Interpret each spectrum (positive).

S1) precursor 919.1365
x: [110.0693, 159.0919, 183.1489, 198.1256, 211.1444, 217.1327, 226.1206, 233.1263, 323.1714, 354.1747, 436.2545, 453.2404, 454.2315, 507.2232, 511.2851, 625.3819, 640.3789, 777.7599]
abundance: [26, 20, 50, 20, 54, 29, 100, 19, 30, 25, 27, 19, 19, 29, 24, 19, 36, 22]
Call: By mass alone: 159.0919 C10H11N2+. Commonly read as 159.0919 (tryptophan immonium), though other structures fit. No confident formula. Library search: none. tR 335 s.

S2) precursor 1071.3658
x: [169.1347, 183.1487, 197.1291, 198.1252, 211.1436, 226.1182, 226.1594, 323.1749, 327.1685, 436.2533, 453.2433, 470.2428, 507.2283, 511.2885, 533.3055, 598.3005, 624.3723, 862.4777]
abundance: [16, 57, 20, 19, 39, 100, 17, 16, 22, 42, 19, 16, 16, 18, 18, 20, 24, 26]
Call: By mass alone: 169.1347 C9H17N2O+. No confident formula. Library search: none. tR 325 s.

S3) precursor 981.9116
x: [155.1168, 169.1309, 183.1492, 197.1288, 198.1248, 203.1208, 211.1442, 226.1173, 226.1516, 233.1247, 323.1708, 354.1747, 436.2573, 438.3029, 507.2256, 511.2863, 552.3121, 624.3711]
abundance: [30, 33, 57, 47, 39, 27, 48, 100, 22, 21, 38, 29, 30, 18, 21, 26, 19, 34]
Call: No confident formula. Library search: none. tR 309 s.

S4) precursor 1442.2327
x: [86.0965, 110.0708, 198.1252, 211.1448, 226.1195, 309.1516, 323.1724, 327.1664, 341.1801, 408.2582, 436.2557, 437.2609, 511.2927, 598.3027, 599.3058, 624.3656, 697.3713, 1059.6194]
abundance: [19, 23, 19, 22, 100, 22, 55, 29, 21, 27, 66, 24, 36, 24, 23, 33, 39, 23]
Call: By mass alone: 110.0708 C5H8N3+, 86.0965 C5H12N+. Commonly read as 110.0708 (histidine immonium), 86.0965 (leucine or isoleucine immonium), though other structures fit. No confident formula. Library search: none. tR 307 s.

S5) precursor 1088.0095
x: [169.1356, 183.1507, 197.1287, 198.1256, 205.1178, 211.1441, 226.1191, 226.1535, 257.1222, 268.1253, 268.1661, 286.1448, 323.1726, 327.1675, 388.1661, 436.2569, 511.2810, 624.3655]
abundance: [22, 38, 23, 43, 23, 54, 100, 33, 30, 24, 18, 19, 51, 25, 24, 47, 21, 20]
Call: No confident formula. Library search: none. tR 322 s.

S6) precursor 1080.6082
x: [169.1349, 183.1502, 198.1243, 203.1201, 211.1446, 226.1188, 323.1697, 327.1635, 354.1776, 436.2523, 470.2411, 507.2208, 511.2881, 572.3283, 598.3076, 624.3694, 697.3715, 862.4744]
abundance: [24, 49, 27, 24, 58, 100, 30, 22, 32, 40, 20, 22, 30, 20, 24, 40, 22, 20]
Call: By mass alone: 169.1349 C9H17N2O+. No confident formula. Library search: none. tR 306 s.

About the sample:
Organism or sample type: Homo sapiens
MS platform: maXis
Study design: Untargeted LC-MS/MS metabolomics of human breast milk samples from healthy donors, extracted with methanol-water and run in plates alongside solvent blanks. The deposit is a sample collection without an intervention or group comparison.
Sample metadata: method: positive ESI, C18 RP-UPLC, maXis Impact, 10 uL injection; material: breast milk; clinical group: healthy; extract: methanol-water (4:1)
Accession: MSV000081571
